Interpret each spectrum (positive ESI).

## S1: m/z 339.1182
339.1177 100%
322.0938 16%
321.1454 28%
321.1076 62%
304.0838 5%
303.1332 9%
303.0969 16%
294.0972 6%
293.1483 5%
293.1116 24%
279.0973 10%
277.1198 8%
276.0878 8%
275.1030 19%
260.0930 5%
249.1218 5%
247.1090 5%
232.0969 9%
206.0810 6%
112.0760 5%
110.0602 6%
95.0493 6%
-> Ion C15H19N2O7+, likely [M+H]+ of C15H18N2O7; structure open. Estimated probability 0.86. RT 1.5 min.
Annotated peaks: m/z 339.1177 precursor | m/z 321.1076 C15H17N2O6+ (loss of H2O) | m/z 303.0969 C15H15N2O5+ (loss of 2 H2O) | m/z 294.0972 C14H16NO6+ (loss of CH3NO) | m/z 279.0973 C13H15N2O5+ (loss of C2H4O2) | m/z 276.0878 C14H14NO5+ (loss of CH5NO2) | m/z 275.1030 C14H15N2O4+ (loss of CH2O2 + H2O) | m/z 232.0969 C13H14NO3+ (loss of C2H5NO4) | m/z 206.0810 C11H12NO3+ (loss of C4H7NO4) | m/z 112.0760 C6H10NO+ | m/z 110.0602 C6H8NO+ | m/z 95.0493 C6H7O+

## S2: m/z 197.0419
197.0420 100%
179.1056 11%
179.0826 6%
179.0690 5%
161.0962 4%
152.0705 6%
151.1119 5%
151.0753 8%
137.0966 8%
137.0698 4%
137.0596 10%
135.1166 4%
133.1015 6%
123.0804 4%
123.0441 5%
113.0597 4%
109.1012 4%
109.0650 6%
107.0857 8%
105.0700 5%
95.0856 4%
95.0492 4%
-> Small ions: 113.0597 C6H9O2+, 95.0492 C6H7O+. Formula: undetermined. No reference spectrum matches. RT 1.6 min.

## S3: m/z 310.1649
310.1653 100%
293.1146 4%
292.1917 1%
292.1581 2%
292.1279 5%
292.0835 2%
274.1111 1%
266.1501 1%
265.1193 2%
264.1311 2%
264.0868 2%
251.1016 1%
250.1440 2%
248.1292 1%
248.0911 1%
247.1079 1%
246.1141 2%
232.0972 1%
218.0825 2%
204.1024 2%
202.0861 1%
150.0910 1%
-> Best ion formula, uncertain: C16H24NO5+. RT 1.6 min.

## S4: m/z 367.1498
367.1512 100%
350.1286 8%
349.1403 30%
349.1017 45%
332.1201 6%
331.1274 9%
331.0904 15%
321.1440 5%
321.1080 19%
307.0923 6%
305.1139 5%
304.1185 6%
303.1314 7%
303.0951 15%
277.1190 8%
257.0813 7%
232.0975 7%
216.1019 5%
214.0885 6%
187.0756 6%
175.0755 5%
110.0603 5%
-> The ion is C17H23N2O7+. This scan alone may not settle the call. Estimated probability 0.94. RT 1.6 min.
Annotated peaks: m/z 367.1512 precursor | m/z 349.1403 C17H21N2O6+ (loss of H2O) | m/z 321.1440 C16H21N2O5+ (loss of CH2O2) | m/z 321.1080 C15H17N2O6+ (loss of C2H6O) | m/z 307.0923 C14H15N2O6+ (loss of C3H8O) | m/z 305.1139 C15H17N2O5+ (loss of C2H6O2) | m/z 304.1185 C16H18NO5+ (loss of CH5NO2) | m/z 303.1314 C13H21NO7+• | m/z 277.1190 C14H17N2O4+ (loss of C3H6O3) | m/z 257.0813 C15H13O4+ (loss of C2H10N2O3) | m/z 232.0975 C13H14NO3+ (loss of C4H9NO4) | m/z 216.1019 C13H14NO2+ (loss of C4H9NO5) | m/z 187.0756 C12H11O2+ (loss of C5H12N2O5) | m/z 175.0755 C11H11O2+ (loss of C6H12N2O5) | m/z 110.0603 C6H8NO+

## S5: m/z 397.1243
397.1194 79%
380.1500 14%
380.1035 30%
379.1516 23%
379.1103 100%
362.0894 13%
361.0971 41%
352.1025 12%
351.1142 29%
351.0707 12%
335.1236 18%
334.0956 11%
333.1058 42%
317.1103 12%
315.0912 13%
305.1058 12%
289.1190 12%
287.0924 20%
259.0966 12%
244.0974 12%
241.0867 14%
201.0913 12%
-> Best ion formula, uncertain: C17H21N2O9+. This scan alone may not settle the call. RT 1.6 min.

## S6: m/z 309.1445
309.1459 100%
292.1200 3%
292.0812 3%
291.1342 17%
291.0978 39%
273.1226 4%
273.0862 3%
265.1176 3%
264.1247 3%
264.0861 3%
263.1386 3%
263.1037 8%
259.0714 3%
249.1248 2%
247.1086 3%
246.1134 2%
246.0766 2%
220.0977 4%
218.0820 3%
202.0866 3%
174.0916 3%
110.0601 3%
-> The ion is C15H21N2O5+. RT 1.7 min.

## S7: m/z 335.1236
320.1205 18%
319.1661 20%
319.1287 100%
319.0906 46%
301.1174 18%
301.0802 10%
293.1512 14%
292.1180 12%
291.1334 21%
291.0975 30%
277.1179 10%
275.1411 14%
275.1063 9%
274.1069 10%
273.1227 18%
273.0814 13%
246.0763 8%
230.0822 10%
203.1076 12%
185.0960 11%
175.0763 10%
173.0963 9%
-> Reads as metal adduct ion. Estimated probability 0.56. RT 1.8 min.

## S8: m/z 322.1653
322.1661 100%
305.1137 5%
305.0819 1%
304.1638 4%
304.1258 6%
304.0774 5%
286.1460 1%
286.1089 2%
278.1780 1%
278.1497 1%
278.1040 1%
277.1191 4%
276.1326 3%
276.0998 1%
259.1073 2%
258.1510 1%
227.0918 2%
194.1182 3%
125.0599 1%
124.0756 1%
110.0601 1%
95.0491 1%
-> Best ion formula, uncertain: C17H24NO5+. This scan alone may not settle the call. RT 1.9 min.

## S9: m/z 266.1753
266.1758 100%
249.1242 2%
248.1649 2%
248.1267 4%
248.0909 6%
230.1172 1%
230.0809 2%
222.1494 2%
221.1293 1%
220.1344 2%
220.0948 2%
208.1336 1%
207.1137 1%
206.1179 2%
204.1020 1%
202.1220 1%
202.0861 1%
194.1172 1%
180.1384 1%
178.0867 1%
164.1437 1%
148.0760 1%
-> The ion is C15H24NO3+. RT 1.9 min.

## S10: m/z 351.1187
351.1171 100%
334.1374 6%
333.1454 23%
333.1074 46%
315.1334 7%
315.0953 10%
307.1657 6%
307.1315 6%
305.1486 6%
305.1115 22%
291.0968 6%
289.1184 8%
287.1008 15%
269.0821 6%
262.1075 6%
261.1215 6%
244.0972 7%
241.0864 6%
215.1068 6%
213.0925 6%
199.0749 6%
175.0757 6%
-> The ion is C16H19N2O7+. This scan alone may not settle the call. RT 2.0 min.

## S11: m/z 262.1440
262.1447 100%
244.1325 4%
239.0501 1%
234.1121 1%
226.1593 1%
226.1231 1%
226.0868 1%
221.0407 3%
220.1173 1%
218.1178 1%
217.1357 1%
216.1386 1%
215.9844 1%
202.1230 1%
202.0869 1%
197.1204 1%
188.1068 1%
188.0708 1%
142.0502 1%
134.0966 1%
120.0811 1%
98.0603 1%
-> Ion C15H20NO3+, likely [M+H]+ of C15H19NO3; structure open. Estimated probability 0.76. RT 2.0 min.
Annotated peaks: m/z 262.1447 precursor | m/z 244.1325 C15H18NO2+ (loss of H2O) | m/z 234.1121 C13H16NO3+ (loss of C2H4) | m/z 226.1231 C15H16NO+ (loss of 2 H2O) | m/z 218.1178 C13H16NO2+ (loss of C2H4O) | m/z 216.1386 C14H18NO+ (loss of CH2O2) | m/z 202.1230 C13H16NO+ (loss of C2H4O2) | m/z 202.0869 C12H12NO2+ (loss of C3H8O) | m/z 197.1204 C14H15N+• | m/z 188.1068 C12H14NO+ (loss of C3H6O2) | m/z 188.0708 C11H10NO2+ (loss of C4H10O) | m/z 142.0502 C6H8NO3+ (loss of C9H12) | m/z 134.0966 C9H12N+ (loss of C6H8O3) | m/z 120.0811 C8H10N+ (loss of C7H10O3) | m/z 98.0603 C5H8NO+ (loss of C10H12O2)

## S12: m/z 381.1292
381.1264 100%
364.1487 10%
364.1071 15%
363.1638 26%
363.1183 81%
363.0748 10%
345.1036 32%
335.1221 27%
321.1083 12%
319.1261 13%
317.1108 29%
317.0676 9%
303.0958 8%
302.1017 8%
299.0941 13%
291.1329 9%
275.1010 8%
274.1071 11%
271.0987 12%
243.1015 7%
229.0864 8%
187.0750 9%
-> Mass differences fit H2O to 363.1183, C2H4O2 to 321.1083. Formula: undetermined. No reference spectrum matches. RT 2.0 min.

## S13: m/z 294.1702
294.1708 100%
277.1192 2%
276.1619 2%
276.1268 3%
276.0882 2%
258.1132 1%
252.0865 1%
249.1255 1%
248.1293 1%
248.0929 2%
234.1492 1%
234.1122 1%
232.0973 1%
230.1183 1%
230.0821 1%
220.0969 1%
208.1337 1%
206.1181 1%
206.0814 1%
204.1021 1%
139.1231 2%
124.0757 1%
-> The ion is C16H24NO4+. This scan alone may not settle the call. RT 2.0 min.

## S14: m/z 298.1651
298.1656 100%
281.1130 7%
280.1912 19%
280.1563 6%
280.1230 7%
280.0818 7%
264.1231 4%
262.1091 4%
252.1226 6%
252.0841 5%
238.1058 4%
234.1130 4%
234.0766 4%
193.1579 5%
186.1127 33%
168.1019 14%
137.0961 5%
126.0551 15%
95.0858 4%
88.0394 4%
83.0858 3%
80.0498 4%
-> Best ion formula, uncertain: C15H24NO5+. Estimated probability 0.75. RT 2.0 min.
Annotated peaks: m/z 298.1656 precursor | m/z 264.1231 C14H18NO4+ (loss of CH6O) | m/z 252.1226 C13H18NO4+ (loss of C2H6O) | m/z 234.1130 C13H16NO3+ (loss of C2H8O2) | m/z 186.1127 C9H16NO3+ (loss of C6H8O2) | m/z 168.1019 C9H14NO2+ (loss of C6H10O3) | m/z 137.0961 C9H13O+ (loss of C6H11NO4) | m/z 126.0551 C6H8NO2+ (loss of C9H16O3) | m/z 95.0858 C7H11+ | m/z 88.0394 C3H6NO2+ | m/z 83.0858 C6H11+ | m/z 80.0498 C5H6N+

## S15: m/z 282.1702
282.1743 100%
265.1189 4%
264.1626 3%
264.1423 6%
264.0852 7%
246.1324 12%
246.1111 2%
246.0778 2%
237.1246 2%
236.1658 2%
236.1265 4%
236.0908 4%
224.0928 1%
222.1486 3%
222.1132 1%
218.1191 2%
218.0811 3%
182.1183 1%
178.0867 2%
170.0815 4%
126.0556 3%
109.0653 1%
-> Mass differences fit CH2O2 to 236.1658, C2H4O2 to 222.1486. Small ions: 170.0815 C8H12NO3+, 109.0653 C7H9O+. Formula: undetermined. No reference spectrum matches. RT 2.1 min.

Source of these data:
Source given for the study: environmental samples
Instrument: Q Exactive
Preparation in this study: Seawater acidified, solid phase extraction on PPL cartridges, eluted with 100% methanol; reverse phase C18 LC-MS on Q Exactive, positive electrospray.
Extract: solid phase extraction (PPL), methanol
Material: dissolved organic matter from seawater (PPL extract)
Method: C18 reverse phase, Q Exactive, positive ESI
Project: Lab ETNP 2017 and 2018
